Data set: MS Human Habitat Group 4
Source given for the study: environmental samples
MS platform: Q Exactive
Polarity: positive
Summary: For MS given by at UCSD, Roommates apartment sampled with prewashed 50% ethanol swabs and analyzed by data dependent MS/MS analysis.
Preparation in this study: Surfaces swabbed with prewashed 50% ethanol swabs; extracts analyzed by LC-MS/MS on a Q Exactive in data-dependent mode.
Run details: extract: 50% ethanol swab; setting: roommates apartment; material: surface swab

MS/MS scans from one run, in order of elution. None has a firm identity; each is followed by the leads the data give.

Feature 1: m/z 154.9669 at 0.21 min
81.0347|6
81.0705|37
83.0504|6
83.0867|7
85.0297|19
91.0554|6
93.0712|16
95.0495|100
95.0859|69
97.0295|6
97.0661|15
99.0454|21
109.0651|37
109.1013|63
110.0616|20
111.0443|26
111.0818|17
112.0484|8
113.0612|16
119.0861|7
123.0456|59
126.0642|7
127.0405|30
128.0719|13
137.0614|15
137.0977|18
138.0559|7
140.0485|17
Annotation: No annotation.

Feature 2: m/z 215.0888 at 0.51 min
88.9688|3
90.9481|4
95.0496|3
99.0444|100 = C5H7O2+
109.0650|3
112.0759|3
114.0553|3
115.9805|3
116.0708|14
116.9635|3
118.9676|8
118.9798|3
121.9663|9
131.9954|5
133.9908|17
137.0600|3
143.9751|10
154.0721|3
154.0860|3
155.0700|3
172.9893|4
173.0120|5
188.9842|3
191.0223|4
193.9868|4
198.0762|4
204.9872|4
215.0885|32 = C8H16NaO5+ (precursor)
Annotation: Tentative composition C8H16NaO5+. This spectrum alone may not be enough to confirm it. (p = 0.74)

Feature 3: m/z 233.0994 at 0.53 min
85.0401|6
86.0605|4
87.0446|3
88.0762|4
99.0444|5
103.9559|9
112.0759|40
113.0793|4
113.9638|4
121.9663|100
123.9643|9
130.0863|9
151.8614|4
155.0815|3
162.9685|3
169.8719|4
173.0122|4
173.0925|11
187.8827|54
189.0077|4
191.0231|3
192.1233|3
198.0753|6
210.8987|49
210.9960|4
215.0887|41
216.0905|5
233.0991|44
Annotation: Losses from the precursor: H2O to 215.0887. By mass alone: 173.0925 C7H13N2O3+, 130.0863 C6H12NO2+, 112.0759 C6H10NO+, 85.0401 C3H5N2O+.

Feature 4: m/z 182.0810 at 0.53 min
90.9481|8
91.0546|9 = C7H7+ loss of C2H5NO3
93.0704|4
95.0496|16 = C6H7O+ loss of C3H5NO2
95.0860|3
99.0444|5 = C5H7O2+ loss of C4H5NO
108.9712|4
110.0478|8
113.9639|100
119.0493|23 = C8H7O+ loss of CH5NO2
123.0441|38 = C7H7O2+ loss of C2H5NO
123.0804|6 = C8H11O+ loss of CHNO2
131.9742|50
136.0756|98 = C8H10NO+ loss of CH2O2
137.0790|10
138.0910|4
141.9585|22
147.0438|14 = C9H7O2+ loss of H2O + NH3
153.0883|7
155.0703|4
158.9735|5
159.9689|28
164.0701|3
165.0543|39 = C9H9O3+ loss of NH3
165.0905|4
165.1022|4
166.0586|4
182.0807|13 = C9H12NO3+ (precursor)
Annotation: The ion is C9H12NO3+. Class: Carboxylic acids and derivatives. (p = 1.00)

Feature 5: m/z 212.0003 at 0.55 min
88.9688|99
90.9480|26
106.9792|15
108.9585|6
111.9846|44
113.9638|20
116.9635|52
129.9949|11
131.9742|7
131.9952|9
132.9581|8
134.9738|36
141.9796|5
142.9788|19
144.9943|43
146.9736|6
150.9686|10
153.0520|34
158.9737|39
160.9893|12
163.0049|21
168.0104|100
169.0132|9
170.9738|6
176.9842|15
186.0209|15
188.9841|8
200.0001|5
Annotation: Reads as iron adduct ion (FeC7H10NO3+). (p = 0.93)

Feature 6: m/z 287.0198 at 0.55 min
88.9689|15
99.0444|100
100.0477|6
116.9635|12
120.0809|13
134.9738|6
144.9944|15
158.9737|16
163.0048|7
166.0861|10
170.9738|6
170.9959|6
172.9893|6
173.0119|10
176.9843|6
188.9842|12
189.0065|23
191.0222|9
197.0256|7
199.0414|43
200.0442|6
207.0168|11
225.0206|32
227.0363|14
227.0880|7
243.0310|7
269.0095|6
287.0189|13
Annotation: Reads as metal adduct ion. (p = 0.57)

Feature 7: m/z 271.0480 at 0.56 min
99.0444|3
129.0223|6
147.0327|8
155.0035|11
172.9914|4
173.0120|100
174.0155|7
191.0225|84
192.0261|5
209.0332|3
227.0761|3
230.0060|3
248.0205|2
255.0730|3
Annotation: Reads as metal adduct ion. (p = 0.67)

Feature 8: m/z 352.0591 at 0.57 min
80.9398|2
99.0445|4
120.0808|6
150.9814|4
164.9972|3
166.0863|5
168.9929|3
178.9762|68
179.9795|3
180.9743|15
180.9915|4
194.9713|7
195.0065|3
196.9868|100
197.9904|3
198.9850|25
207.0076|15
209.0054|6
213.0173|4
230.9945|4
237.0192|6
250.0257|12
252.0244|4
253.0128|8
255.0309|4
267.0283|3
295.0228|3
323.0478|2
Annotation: Candidate ion formulas, none certain: C14H14N3O6S+ 0.76. The first would be C14H13N3O6S as [M+H]+. Assuming C14H14N3O6S+: peaks explained: 196.9868 C3H5N2O6S+, 194.9713 C3H3N2O6S+, 178.9762 C3H3N2O5S+, 150.9814 C2H3N2O4S+, 120.0808 C8H10N+, 99.0445 C5H7O2+.

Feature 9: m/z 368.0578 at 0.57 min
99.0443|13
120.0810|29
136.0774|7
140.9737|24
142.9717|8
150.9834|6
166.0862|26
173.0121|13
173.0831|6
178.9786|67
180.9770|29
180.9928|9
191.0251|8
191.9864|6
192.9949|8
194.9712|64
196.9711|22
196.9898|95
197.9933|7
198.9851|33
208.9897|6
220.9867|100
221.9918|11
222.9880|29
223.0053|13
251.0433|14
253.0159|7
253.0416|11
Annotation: By mass alone: 120.0810 C8H10N+, 99.0443 C5H7O2+.

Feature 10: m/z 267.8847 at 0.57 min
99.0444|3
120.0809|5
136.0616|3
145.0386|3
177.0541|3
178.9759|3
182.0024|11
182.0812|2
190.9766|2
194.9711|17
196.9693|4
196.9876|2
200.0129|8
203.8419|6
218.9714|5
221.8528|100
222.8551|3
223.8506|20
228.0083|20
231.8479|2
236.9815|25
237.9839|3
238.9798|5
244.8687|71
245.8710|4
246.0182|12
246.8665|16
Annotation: Reads as inorganic or metal-containing ion. (p = 0.65)

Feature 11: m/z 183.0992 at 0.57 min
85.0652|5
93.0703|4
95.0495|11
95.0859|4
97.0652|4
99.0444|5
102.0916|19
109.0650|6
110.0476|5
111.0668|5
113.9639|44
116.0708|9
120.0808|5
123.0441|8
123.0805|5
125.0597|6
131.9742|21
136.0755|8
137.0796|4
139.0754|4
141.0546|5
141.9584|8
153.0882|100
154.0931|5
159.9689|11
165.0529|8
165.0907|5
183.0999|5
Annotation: Likely formula C6H10N6O ([M+H]+, ion C6H11N6O+).

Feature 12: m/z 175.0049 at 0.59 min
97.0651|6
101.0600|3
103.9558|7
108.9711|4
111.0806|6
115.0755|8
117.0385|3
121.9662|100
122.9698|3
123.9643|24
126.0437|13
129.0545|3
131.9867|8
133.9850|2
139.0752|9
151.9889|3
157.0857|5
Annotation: Not annotated.

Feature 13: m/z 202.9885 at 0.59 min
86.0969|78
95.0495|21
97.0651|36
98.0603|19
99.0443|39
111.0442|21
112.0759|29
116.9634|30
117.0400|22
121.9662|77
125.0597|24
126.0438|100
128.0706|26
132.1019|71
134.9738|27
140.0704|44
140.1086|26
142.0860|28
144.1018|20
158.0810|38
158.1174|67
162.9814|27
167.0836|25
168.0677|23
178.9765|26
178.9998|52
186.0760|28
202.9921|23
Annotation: Unknown.

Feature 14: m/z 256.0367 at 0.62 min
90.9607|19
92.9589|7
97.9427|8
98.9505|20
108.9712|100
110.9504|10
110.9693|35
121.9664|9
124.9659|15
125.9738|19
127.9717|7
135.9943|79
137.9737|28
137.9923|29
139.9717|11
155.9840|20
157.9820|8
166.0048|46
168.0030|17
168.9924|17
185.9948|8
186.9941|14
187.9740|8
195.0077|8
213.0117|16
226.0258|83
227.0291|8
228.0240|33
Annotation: Losses from the precursor: CH2O to 226.0258. Candidate ion formulas, none certain: C10H11NO5P+ 0.79. The first would be C10H10NO5P as [M+H]+. Assuming C10H11NO5P+: fragments: 226.0258 C9H9NO4P+, 187.9740 C5H3NO5P+, 185.9948 C6H5NO4P+, 155.9840 C5H3NO3P+.

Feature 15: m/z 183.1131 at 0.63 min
90.9481|5
93.0702|4 = C7H9+ loss of C2H6N2O2
95.0495|10 = C6H7O+ loss of C3H8N2O
97.0652|4 = C6H9O+ loss of C3H6N2O
102.0916|100 = C5H12NO+ loss of C4H3NO
109.0651|5 = C7H9O+ loss of C2H6N2O
113.9639|56
116.0708|91 = C5H10NO2+ loss of C4H5N
117.0742|6
120.0809|41 = C8H10N+ loss of CH5NO2
121.0842|4
123.0441|8 = C7H7O2+ loss of C2H8N2
123.0806|6 = C8H11O+ loss of CH4N2O
125.0597|8 = C7H9O2+ loss of C2H6N2
126.0438|12
131.9742|26
136.0756|7 = C8H10NO+ loss of CH5NO
139.0754|4 = C8H11O2+ loss of CH4N2
141.0545|4
141.9584|10
147.0915|5 = C9H11N2+ loss of 2 H2O
148.0755|13 = C9H10NO+ loss of H2O + NH3
153.0882|19
159.9689|13
165.0536|6
165.0905|4
165.1022|6 = C9H13N2O+ loss of H2O
183.1134|13 = C9H15N2O2+ (precursor)
Annotation: Tentative composition C9H15N2O2+. (p = 0.68)

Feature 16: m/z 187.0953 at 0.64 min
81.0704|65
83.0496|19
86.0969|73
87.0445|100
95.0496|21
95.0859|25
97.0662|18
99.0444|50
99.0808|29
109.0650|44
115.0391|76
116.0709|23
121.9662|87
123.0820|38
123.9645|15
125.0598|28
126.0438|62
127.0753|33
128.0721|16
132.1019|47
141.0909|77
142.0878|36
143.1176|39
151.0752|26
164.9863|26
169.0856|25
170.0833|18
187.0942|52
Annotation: Losses from the precursor: H2O to 169.0856, 2 H2O to 151.0752, CH2O2 to 141.0909, C2H4O2 to 127.0753. By mass alone: 141.0909 C8H13O2+, 127.0753 C7H11O2+, 125.0598 C7H9O2+, 116.0709 C5H10NO2+, 115.0391 C5H7O3+, 109.0650 C7H9O+, 99.0808 C6H11O+, 99.0444 C5H7O2+, 95.0859 C7H11+, 95.0496 C6H7O+, 87.0445 C4H7O2+, 83.0496 C5H7O+, 81.0704 C6H9+.

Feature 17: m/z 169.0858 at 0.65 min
79.0548|25 = C6H7+ loss of C3H6O3
81.0340|22 = C5H5O+ loss of C4H8O2
81.0704|58 = C6H9+ loss of C3H4O3
83.0496|84 = C5H7O+ loss of C4H6O2
85.0289|53 = C4H5O2+ loss of C5H8O
94.0655|32
95.0495|100 = C6H7O+ loss of C3H6O2
95.0859|41 = C7H11+ loss of C2H2O3
97.0652|32 = C6H9O+ loss of C3H4O2
105.0702|30 = C8H9+ loss of CH2O2 + H2O
107.9601|65
109.0286|25 = C6H5O2+ loss of C3H8O
109.0650|99 = C7H9O+ loss of C2H4O2
111.0442|51 = C6H7O2+ loss of C3H6O
111.0807|27 = C7H11O+ loss of C2H2O2
123.0443|32 = C7H7O2+ loss of C2H6O
123.0805|66 = C8H11O+ loss of CH2O2
123.9644|96
124.0758|35
125.0598|77 = C7H9O2+ loss of C2H4O
133.0648|39 = C9H9O+ loss of 2 H2O
139.0389|25 = C7H7O3+ loss of C2H6
141.0546|30 = C7H9O3+ loss of C2H4
141.0908|38 = C8H13O2+ loss of CO
151.0389|87
151.0753|54 = C9H11O2+ loss of H2O
153.0908|35
169.0876|35 = C9H13O3+ (precursor)
Annotation: Likely formula C9H12O3 ([M+H]+, ion C9H13O3+). (p = 0.76)

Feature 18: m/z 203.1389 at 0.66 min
81.0704|6 = C6H9+
83.0497|6 = C5H7O+
86.0605|10 = C4H8NO+
86.0969|84 = C5H12N+
95.0494|6 = C6H7O+
97.0651|9 = C6H9O+
99.0444|16 = C5H7O2+
116.9649|11
121.0663|6
121.9662|36
123.9643|10
125.0613|11
126.0439|17
128.0705|15 = C6H10NO2+ loss of C3H9NO
132.1019|100 = C6H14NO2+ loss of C3H5NO
134.9755|9
139.0754|7 = C8H11O2+ loss of CH8N2O
143.0704|6 = C7H11O3+ loss of C2H8N2
151.0755|7
157.1334|17 = C8H17N2O+ loss of CH2O2
158.1173|8 = C8H16NO2+ loss of CH3NO
162.9812|13
167.0718|6
168.1040|6
171.0786|9
178.9997|17
180.9920|8
203.1422|8
Annotation: Likely formula C9H18N2O3 ([M+H]+, ion C9H19N2O3+). Class: Carboxylic acids and derivatives. (p = 0.83).
Possible structures for C9H18N2O3 [M+H]+ (probability): Ala-Ile, CCC(C)C(NC(=O)C(C)N)C(=O)O: 22%; Ala-Leu, CC(C)CC(NC(=O)C(C)N)C(=O)O: 16%; none of these: 62%

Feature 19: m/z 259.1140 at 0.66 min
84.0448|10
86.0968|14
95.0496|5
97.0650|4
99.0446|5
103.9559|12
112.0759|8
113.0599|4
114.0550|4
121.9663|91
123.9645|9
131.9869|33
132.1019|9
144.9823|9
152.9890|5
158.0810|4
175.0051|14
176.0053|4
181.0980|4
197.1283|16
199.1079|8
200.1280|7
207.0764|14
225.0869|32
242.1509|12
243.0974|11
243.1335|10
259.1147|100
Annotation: By mass alone: 95.0496 C6H7O+.
